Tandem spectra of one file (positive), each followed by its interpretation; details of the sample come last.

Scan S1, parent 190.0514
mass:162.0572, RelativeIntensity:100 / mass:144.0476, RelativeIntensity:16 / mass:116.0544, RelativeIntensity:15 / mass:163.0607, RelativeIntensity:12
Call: Tentative composition C7H12NO3S+. This scan alone may not settle the call. RT = 1.2 min

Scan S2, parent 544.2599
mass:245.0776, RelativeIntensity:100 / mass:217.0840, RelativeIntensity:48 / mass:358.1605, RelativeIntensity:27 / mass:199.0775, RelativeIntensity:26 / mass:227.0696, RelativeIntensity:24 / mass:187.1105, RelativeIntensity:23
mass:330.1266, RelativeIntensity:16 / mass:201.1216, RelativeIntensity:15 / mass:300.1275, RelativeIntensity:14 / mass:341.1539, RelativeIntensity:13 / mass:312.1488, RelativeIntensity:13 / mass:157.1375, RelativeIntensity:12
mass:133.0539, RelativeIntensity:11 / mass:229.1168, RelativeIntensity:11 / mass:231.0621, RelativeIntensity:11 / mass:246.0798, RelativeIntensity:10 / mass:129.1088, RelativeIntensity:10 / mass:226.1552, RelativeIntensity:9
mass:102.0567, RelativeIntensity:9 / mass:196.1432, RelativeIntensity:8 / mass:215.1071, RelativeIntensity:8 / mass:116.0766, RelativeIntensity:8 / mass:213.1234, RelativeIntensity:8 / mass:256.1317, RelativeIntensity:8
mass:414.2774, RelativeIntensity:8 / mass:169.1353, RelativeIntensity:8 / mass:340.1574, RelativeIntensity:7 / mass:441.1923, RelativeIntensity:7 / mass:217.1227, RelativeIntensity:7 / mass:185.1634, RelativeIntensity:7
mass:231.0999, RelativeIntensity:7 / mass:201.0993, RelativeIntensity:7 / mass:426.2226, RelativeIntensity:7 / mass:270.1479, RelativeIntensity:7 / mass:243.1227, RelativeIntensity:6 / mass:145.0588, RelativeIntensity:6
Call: Tentative composition C23H38N5O10+. Estimated probability 0.57. RT = 2.4 min

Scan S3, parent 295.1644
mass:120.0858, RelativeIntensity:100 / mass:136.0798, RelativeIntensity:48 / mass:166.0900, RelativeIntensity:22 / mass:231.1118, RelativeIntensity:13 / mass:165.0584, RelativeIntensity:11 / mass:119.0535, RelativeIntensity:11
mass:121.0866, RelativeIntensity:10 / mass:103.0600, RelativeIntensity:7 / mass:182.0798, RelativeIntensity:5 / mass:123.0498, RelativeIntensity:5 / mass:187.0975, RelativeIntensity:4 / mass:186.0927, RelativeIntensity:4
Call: Composition C15H23N2O4+; not identified further. This scan alone may not settle the call. Some main peaks are unassigned, so the spectrum may be mixed. RT = 1.1 min

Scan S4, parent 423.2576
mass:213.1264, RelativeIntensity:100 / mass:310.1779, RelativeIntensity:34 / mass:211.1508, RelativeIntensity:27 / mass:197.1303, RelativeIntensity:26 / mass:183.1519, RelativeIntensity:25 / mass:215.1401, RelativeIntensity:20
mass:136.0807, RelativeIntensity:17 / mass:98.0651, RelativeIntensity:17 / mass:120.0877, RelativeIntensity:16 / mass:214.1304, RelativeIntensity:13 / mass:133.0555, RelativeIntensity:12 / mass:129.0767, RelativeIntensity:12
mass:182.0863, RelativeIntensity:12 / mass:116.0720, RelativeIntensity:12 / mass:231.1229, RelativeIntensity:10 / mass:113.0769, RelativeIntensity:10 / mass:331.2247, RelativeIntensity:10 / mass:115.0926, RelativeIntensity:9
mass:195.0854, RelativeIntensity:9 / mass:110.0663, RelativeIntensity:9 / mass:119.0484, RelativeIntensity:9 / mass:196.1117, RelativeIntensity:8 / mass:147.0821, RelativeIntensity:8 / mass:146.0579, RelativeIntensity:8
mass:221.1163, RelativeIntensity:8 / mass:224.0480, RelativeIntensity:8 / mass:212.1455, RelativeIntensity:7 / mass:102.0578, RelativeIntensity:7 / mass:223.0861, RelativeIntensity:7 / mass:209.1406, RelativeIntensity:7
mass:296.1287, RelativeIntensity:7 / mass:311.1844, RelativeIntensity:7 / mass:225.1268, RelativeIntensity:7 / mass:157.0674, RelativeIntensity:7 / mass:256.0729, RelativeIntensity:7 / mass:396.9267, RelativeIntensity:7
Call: Likely formula C21H34N4O5 ([M+H]+, ion C21H35N4O5+). Likely class: Polypeptides. This scan alone may not settle the call. Estimated probability 0.92. RT = 2.3 min.
Chance of each structure for C21H34N4O5 [M+H]+: 9% CC(C)CC(N)C(=O)N1CCCC1C(=O)N1CCCC1C(=O)N1CCCC1C(=O)O (in silico) | 8% CCC(C)C(N)C(=O)N1CCCC1C(=O)N1CCCC1C(=O)N1CCCC1C(=O)O (in silico) | 83% none of these

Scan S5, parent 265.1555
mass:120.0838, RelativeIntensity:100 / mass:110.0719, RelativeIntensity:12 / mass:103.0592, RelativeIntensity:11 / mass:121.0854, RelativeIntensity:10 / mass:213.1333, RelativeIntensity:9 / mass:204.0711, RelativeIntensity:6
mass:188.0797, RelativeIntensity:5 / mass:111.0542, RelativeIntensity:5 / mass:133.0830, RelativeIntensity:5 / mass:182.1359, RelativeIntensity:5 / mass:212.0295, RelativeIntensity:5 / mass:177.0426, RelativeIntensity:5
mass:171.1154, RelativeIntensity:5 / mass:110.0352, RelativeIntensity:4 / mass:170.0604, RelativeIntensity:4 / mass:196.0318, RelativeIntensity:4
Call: Tentative composition C14H21N2O3+. Some main peaks are unassigned, so the spectrum may be mixed. RT = 1.1 min

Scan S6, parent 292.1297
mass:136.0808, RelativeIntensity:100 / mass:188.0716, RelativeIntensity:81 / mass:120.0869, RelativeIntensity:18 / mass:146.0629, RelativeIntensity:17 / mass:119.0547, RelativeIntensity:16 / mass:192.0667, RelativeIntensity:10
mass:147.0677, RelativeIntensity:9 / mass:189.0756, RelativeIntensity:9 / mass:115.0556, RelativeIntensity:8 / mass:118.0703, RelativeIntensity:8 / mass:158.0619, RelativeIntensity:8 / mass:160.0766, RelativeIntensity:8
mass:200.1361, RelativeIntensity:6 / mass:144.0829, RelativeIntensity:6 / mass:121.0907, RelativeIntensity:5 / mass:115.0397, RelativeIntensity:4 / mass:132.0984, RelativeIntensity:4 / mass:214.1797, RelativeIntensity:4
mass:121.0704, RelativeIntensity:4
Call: Composition C14H18N3O4+; not identified further. This scan alone may not settle the call. Some main peaks are unassigned, so the spectrum may be mixed. RT = 1.5 min

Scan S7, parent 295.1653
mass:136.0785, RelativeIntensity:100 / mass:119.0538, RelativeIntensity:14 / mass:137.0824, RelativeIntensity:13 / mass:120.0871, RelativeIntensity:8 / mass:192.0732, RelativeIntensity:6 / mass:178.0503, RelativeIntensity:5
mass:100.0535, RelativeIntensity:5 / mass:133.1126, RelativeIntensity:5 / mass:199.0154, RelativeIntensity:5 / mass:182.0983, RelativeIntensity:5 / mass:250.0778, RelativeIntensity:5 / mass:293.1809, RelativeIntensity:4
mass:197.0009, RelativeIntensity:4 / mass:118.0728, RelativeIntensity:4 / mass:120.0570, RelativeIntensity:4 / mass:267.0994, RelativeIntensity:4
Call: Peaks explained: 182.0983 C13H12N+, 178.0503 C9H8NO3+. Composition C15H23N2O4+; not identified further. Some main peaks are unassigned, so the spectrum may be mixed. RT = 1.6 min

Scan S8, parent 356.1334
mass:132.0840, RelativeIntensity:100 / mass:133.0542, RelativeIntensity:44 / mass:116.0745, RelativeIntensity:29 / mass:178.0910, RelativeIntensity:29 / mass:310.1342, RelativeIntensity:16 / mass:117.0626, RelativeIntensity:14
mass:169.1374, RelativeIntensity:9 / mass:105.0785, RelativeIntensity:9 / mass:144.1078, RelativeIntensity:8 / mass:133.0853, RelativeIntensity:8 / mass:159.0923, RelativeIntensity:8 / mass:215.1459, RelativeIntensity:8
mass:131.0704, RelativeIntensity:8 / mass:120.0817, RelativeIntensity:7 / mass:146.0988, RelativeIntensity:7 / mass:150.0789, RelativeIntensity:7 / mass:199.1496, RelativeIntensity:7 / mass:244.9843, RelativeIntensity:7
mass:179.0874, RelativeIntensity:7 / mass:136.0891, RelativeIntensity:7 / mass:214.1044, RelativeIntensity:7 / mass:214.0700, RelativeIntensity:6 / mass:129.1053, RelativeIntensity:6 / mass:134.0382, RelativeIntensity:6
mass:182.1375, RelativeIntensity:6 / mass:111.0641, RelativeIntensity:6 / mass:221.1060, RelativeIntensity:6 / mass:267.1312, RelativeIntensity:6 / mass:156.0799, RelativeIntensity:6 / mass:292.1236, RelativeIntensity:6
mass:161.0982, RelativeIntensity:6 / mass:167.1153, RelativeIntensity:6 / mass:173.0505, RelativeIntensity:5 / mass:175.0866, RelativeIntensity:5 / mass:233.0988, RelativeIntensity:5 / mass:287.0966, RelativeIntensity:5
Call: Fragments with one fitting formula: 159.0923 C10H11N2+, 120.0817 C8H10N+. RT = 1.2 min

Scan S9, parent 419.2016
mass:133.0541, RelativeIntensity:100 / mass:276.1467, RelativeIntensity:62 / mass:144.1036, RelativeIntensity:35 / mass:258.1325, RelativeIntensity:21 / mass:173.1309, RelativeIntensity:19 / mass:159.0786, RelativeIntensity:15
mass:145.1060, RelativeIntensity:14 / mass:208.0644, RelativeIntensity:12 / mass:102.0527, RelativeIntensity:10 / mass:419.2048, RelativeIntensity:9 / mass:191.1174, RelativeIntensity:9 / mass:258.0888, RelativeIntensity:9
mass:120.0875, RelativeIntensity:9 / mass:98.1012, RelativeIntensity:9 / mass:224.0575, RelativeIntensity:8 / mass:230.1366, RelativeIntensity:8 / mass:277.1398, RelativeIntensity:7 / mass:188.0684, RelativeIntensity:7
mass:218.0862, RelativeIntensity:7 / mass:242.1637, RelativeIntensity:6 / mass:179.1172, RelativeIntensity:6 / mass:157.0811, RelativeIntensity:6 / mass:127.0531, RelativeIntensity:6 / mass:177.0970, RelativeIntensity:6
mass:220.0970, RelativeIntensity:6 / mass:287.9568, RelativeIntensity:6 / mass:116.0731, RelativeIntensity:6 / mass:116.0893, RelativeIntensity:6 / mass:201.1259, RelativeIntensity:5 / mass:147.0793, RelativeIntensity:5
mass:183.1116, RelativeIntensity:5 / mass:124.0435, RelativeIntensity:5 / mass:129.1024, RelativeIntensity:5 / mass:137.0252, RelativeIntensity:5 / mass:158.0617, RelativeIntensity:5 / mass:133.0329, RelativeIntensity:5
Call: Fragments with one fitting formula: 144.1036 C7H14NO2+. RT = 2.4 min

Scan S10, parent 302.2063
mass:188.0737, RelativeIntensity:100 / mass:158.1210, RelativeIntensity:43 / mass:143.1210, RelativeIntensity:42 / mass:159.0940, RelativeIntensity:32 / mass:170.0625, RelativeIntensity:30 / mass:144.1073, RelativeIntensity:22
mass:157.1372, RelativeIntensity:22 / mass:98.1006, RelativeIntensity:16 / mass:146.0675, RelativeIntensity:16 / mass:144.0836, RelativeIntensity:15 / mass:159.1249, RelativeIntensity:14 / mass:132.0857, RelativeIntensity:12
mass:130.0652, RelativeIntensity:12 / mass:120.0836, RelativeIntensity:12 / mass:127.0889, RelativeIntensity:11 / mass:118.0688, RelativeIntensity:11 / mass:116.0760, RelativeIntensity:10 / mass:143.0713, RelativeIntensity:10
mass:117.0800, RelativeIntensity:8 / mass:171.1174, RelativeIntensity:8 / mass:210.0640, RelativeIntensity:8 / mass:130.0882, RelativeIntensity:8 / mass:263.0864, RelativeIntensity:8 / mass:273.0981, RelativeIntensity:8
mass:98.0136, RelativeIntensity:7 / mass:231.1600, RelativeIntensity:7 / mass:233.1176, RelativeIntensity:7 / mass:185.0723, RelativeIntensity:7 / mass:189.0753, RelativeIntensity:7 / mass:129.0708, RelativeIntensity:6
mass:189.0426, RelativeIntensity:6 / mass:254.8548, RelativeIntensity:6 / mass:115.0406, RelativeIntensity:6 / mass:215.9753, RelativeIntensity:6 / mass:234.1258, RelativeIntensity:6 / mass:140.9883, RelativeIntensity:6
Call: Tentative composition C14H28N3O4+. This spectrum alone may not be enough to confirm it. Some main peaks are unassigned, so the spectrum may be mixed. RT = 2.2 min

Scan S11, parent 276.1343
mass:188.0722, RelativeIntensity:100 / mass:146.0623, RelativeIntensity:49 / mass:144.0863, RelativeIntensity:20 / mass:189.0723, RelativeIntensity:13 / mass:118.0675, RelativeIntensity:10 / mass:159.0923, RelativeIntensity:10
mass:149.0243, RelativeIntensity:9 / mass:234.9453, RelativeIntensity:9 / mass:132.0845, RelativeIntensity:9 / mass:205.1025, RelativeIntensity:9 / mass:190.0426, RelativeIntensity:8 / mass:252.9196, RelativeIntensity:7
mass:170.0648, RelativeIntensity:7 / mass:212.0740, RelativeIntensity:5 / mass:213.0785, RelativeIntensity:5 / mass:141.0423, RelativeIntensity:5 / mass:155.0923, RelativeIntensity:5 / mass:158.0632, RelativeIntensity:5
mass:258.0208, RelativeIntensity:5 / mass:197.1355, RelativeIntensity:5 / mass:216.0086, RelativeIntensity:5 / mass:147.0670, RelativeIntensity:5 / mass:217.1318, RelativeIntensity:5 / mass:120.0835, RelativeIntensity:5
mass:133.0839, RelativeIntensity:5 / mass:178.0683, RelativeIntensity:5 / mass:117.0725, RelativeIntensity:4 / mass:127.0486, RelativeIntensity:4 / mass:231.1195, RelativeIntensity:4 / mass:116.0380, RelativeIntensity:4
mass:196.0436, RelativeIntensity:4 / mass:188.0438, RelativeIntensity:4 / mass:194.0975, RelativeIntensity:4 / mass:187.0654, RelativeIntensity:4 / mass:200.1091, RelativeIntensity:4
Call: Likely formula C14H17N3O3 ([M+H]+, ion C14H18N3O3+). This scan alone may not settle the call. Estimated probability 0.70. RT = 1.7 min.
Chance of each structure for C14H17N3O3 [M+H]+: 24% Alanyl-tryptophan, CC(N)C(=O)NC(Cc1c[nH]c2ccccc12)C(=O)O | 76% none of these

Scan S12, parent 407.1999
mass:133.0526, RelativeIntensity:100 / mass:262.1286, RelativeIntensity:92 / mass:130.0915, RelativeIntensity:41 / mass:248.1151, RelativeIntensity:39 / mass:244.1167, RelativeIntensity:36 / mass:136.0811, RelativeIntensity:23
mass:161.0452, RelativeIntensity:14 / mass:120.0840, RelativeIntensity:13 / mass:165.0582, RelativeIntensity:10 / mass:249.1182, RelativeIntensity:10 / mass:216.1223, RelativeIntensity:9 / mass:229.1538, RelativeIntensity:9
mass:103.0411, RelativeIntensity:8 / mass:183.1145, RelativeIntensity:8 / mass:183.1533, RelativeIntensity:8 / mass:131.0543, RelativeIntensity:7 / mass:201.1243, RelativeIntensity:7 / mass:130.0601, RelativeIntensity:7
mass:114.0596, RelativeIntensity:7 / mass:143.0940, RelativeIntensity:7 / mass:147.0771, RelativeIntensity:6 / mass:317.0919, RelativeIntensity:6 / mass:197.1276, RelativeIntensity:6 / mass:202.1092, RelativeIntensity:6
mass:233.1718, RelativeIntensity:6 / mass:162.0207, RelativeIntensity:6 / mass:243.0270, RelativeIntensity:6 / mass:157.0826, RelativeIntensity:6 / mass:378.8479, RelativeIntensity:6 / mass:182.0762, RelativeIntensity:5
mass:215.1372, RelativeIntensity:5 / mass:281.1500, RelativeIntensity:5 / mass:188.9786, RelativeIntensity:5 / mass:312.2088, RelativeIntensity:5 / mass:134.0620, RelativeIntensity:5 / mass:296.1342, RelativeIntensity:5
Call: Tentative composition C17H31N2O9+. This scan alone may not settle the call. Estimated probability 0.51. RT = 2.1 min

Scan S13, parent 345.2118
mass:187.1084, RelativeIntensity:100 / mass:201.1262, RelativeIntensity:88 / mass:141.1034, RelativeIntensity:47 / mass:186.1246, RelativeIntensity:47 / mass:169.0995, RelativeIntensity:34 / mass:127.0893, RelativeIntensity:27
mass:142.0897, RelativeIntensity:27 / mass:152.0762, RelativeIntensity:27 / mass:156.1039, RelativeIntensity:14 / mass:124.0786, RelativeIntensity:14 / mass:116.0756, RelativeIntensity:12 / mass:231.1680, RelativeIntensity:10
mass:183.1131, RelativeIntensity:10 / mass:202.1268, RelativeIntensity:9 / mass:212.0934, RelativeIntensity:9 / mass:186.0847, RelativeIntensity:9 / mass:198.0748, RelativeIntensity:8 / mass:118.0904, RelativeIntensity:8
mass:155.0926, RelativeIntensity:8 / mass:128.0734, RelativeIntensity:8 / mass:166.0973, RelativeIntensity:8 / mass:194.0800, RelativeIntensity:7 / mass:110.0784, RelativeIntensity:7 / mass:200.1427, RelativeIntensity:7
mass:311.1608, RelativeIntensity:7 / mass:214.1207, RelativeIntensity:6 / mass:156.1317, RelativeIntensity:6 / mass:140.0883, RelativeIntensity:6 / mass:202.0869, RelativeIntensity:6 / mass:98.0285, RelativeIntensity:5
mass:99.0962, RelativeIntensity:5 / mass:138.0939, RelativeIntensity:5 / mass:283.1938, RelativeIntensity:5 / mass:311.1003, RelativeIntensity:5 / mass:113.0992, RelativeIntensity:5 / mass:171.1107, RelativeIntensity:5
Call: Tentative composition C15H29N4O5+. Estimated probability 0.51. RT = 2.3 min

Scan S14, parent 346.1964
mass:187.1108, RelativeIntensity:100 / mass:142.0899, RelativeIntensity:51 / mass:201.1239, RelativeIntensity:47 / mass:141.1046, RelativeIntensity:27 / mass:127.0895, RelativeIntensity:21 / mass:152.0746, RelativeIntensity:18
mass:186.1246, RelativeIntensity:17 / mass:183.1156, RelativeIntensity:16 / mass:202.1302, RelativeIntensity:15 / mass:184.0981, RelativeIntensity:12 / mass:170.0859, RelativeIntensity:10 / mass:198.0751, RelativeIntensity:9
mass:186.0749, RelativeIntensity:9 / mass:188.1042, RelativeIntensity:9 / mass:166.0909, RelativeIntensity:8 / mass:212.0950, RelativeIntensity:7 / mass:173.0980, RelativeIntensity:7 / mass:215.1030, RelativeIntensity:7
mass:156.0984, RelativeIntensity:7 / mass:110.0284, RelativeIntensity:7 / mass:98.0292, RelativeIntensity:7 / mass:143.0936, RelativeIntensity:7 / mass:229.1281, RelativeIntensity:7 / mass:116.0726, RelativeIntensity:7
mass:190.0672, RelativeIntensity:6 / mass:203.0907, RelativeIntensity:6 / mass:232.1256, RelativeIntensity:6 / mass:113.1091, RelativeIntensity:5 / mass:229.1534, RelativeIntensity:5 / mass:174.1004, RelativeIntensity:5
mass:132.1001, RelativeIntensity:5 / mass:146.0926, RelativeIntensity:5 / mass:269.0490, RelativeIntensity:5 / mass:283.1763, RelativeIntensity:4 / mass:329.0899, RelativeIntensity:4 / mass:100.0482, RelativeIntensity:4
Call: Likely formula C15H27N3O6 ([M+H]+, ion C15H28N3O6+). This scan alone may not settle the call. Estimated probability 0.91. RT = 2.4 min

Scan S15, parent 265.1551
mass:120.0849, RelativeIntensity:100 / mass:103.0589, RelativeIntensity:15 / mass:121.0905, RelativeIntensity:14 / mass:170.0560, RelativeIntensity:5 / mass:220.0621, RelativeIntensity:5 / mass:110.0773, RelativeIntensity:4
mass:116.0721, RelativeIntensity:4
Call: Likely formula C14H20N2O3 ([M+H]+, ion C14H21N2O3+). Some main peaks are unassigned, so the spectrum may be mixed. RT = 1.5 min

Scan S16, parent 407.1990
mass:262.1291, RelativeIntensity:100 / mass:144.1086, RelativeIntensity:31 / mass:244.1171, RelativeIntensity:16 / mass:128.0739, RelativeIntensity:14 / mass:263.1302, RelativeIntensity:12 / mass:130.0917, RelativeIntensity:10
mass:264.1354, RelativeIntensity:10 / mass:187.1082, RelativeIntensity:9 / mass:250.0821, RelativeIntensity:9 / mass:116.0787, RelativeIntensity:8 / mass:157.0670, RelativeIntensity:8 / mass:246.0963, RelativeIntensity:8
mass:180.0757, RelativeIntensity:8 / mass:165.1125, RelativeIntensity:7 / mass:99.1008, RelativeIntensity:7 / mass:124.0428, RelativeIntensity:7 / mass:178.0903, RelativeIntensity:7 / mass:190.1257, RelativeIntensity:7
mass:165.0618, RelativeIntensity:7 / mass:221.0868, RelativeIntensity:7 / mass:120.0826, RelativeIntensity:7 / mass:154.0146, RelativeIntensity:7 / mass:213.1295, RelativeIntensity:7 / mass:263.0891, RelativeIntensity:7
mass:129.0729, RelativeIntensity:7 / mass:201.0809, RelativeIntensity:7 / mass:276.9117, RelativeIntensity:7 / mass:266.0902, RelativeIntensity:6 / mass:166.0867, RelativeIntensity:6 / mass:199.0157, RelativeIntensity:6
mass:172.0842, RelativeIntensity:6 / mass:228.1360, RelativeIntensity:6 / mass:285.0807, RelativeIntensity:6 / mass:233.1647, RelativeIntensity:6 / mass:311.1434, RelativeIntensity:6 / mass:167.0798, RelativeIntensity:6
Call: Fragments with one fitting formula: 154.0146 C6H4NO4+, 120.0826 C8H10N+. RT = 1.5 min

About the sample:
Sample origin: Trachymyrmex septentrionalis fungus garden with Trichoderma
MS platform: impact
Study design: Extracts of Trachymyrmex septentrionalis fungus garden and ants (adults, and treated groups) colonized or treated with three Trichoderma strains, compared with PBS control. The design aims to profile metabolites produced by Trichoderma in fungus gardens.
This injection: treatment: Trichoderma sp. JKS1884; extract: dichloromethane-methanol 2:1; material: fungus garden
Title: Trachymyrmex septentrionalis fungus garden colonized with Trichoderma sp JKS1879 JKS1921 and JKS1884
